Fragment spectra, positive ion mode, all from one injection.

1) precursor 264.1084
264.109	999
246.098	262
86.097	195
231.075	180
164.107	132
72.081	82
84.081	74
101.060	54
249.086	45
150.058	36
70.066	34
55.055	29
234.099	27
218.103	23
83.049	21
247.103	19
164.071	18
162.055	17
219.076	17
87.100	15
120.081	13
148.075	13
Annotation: Neutral losses: H2O to 246.098, CH2O to 234.099. By mass alone: 86.097 C5H12N+, 84.081 C5H10N+, 72.081 C4H10N+, 70.066 C4H8N+, 55.055 C4H7+. Retention time: 78 s.

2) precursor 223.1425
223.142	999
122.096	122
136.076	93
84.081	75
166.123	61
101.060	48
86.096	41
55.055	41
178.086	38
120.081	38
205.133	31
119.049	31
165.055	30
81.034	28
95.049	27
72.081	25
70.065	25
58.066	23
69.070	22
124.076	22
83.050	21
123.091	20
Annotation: Tentative formulas, best first: C12H19N2O2+, score 0.68. If C12H19N2O2+: peaks explained: 205.133 C12H17N2O+, 178.086 C10H12NO2+, 166.123 C10H16NO+, 136.076 C8H10NO+, 124.076 C7H10NO+, 123.091 C7H11N2+, 122.096 C8H12N+, 120.081 C8H10N+, 119.049 C8H7O+, 101.060 C5H9O2+, 95.049 C6H7O+, 86.096 C5H12N+, 84.081 C5H10N+, 83.050 C5H7O+, 81.034 C5H5O+, 72.081 C4H10N+, 70.065 C4H8N+, 69.070 C5H9+, 58.066 C3H8N+, 55.055 C4H7+. Neutral losses: H2O to 205.133. Retention time: 79 s.

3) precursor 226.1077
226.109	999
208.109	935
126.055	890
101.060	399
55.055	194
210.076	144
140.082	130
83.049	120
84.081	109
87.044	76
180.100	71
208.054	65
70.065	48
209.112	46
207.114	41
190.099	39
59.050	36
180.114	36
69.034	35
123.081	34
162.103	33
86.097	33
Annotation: C11H16NO4+; most likely C11H15NO4 as [M+H]+. No structure assigned. Retention time: 79 s.
Fragment ions: 226.109 C11H16NO4+ precursor | 210.076 C10H12NO4+ loss of CH4 | 126.055 C6H8NO2+ | 101.060 C5H9O2+ | 87.044 C4H7O2+ | 84.081 C5H10N+ | 83.049 C5H7O+ | 70.065 C4H8N+ | 55.055 C4H7+

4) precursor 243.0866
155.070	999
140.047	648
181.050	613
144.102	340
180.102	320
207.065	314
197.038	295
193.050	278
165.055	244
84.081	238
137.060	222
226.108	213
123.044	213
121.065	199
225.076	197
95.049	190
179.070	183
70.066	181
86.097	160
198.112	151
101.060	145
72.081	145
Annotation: Neutral losses: H2O to 225.076, 2 H2O to 207.065, CH2O2 + H2O to 179.070. By mass alone: 84.081 C5H10N+, 72.081 C4H10N+, 70.066 C4H8N+. Retention time: 79 s.

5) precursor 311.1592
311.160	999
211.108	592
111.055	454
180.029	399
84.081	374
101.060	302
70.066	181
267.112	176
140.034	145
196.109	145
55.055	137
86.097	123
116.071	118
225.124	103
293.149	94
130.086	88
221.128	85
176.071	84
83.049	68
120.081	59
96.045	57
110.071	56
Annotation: Best ion formula, uncertain: C15H23N2O5+. Retention time: 80 s.
Fragment ions: 311.160 C15H23N2O5+ precursor | 293.149 C15H21N2O4+ loss of H2O | 267.112 C13H17NO5+• | 225.124 C11H17N2O3+ loss of C4H6O2 | 221.128 C12H17N2O2+ loss of C3H6O3 | 211.108 C10H15N2O3+ | 196.109 C11H16O3+• | 180.029 C8H6NO4+ | 176.071 C10H10NO2+ | 140.034 C6H6NO3+ | 130.086 C6H12NO2+ | 120.081 C8H10N+ | 116.071 C5H10NO2+ | 111.055 C5H7N2O+ | 101.060 C5H9O2+ | 96.045 C5H6NO+ | 86.097 C5H12N+ | 84.081 C5H10N+ | 83.049 C5H7O+ | 70.066 C4H8N+ | 55.055 C4H7+

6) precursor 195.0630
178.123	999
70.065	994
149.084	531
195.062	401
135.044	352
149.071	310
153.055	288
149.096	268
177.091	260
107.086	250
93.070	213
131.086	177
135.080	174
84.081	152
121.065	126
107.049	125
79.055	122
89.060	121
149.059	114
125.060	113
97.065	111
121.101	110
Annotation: By mass alone: 93.070 C7H9+, 89.060 C4H9O2+, 79.055 C6H7+. Retention time: 83 s.

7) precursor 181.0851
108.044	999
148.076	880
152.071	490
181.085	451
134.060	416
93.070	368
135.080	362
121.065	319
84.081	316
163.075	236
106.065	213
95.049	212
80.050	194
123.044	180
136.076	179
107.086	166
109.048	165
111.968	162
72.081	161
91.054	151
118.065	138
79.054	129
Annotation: Neutral losses: H2O to 163.075, CH2O2 to 135.080, C2H4O2 to 121.065, C2H2O3 to 107.086. By mass alone: 118.065 C8H8N+, 107.086 C8H11+, 106.065 C7H8N+, 93.070 C7H9+, 91.054 C7H7+, 79.054 C6H7+, 72.081 C4H10N+. Retention time: 83 s.

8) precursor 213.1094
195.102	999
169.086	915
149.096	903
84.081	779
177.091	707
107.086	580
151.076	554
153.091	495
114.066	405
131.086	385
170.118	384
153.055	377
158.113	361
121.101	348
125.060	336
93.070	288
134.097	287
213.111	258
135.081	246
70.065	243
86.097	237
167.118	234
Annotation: By mass alone: 134.097 C9H12N+, 84.081 C5H10N+. Retention time: 84 s.

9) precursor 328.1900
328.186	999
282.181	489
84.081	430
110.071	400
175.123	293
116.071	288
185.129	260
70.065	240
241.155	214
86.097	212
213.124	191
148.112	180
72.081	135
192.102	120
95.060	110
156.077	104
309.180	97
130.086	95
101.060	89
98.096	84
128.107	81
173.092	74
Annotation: By mass alone: 148.112 C10H14N+, 116.071 C5H10NO2+, 98.096 C6H12N+, 95.060 C5H7N2+, 86.097 C5H12N+, 84.081 C5H10N+, 72.081 C4H10N+, 70.065 C4H8N+. Retention time: 85 s.

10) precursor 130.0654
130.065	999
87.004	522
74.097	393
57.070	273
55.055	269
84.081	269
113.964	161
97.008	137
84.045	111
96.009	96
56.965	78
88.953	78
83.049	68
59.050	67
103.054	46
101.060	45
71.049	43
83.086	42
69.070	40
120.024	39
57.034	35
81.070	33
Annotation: Best ion formula, uncertain: C9H8N+. A better scan would help confirm this. Retention time: 85 s.

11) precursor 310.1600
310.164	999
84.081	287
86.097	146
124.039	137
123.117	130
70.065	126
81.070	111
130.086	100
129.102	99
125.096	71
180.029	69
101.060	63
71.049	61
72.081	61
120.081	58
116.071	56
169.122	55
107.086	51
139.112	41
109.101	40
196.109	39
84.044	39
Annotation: By mass alone: 123.117 C9H15+, 120.081 C8H10N+, 116.071 C5H10NO2+, 109.101 C8H13+, 107.086 C8H11+, 86.097 C5H12N+, 84.081 C5H10N+, 84.044 C4H6NO+, 81.070 C6H9+, 72.081 C4H10N+, 70.065 C4H8N+. Retention time: 85 s.

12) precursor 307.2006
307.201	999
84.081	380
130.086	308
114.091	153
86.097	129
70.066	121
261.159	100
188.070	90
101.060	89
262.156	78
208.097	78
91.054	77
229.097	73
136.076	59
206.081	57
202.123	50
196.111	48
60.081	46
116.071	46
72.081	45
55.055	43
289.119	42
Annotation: Best ion formula, uncertain: C17H27N2O3+. A better scan would help confirm this. Retention time: 85 s.
Fragment ions: 307.201 C17H27N2O3+ precursor | 262.156 C16H22O3+• | 261.159 C15H21N2O2+ loss of C2H6O | 208.097 C11H14NO3+ loss of C6H13N | 206.081 C11H12NO3+ | 202.123 C13H16NO+ | 196.111 C11H16O3+• | 136.076 C8H10NO+ | 130.086 C6H12NO2+ | 116.071 C5H10NO2+ | 114.091 C6H12NO+ | 101.060 C5H9O2+ | 91.054 C7H7+ | 86.097 C5H12N+ | 84.081 C5H10N+ | 72.081 C4H10N+ | 70.066 C4H8N+ | 60.081 C3H10N+ | 55.055 C4H7+

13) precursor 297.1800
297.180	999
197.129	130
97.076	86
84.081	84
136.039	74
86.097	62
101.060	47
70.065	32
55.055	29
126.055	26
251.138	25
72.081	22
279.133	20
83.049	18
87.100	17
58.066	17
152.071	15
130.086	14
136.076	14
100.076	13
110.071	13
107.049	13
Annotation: Tentative formulas, best first: C15H25N2O4+, score 0.85. If right, neutral C15H24N2O4, [M+H]+. If C15H25N2O4+: fragment formulas: 251.138 C13H19N2O3+, 197.129 C10H17N2O2+, 152.071 C8H10NO2+, 136.076 C8H10NO+, 136.039 C7H6NO2+, 130.086 C6H12NO2+, 126.055 C6H8NO2+, 107.049 C7H7O+, 101.060 C5H9O2+, 100.076 C5H10NO+, 97.076 C5H9N2+, 86.097 C5H12N+, 84.081 C5H10N+, 83.049 C5H7O+, 72.081 C4H10N+, 70.065 C4H8N+, 58.066 C3H8N+, 55.055 C4H7+. Neutral losses: C2H6O to 251.138. Retention time: 86 s.

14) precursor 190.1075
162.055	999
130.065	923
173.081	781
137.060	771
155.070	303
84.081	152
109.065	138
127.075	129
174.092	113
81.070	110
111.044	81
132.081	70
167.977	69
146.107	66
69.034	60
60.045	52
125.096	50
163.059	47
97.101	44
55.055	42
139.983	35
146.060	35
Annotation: C8H16NO4+; most likely C8H12O4 as [M+NH4]+. No structure assigned. Retention time: 86 s.
Fragment ions: 173.081 C8H13O4+ loss of NH3 | 155.070 C8H11O3+ loss of H2O + NH3 | 137.060 C8H9O2+ loss of 2 H2O + NH3 | 127.075 C7H11O2+ loss of CH5NO2 | 111.044 C6H7O2+ loss of C2H9NO2 | 109.065 C7H9O+ loss of CH7NO3 | 97.101 C7H13+ loss of CH3NO4 | 81.070 C6H9+ | 69.034 C4H5O+ | 55.055 C4H7+

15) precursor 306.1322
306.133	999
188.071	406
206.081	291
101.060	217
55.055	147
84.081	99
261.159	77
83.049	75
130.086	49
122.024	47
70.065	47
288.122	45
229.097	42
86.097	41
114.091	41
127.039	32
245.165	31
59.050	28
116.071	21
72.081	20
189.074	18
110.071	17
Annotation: Best ion formula, uncertain: C14H21NNaO5+. Another ion of the same compound would help confirm this. Retention time: 87 s.
Fragment ions: 306.133 C14H21NNaO5+ precursor | 288.122 C14H19NNaO4+ loss of H2O | 206.081 C11H12NO3+ | 188.071 C11H10NO2+ | 130.086 C6H12NO2+ | 127.039 C6H7O3+ | 122.024 C6H4NO2+ | 116.071 C5H10NO2+ | 114.091 C6H12NO+ | 101.060 C5H9O2+ | 86.097 C5H12N+ | 84.081 C5H10N+ | 83.049 C5H7O+ | 72.081 C4H10N+ | 70.065 C4H8N+ | 59.050 C3H7O+ | 55.055 C4H7+

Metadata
Acquired on: Q Exactive
Run type: blank
Method: C18 positive ESI, Q Exactive
Data set: Amerindians UrbanizationGradient
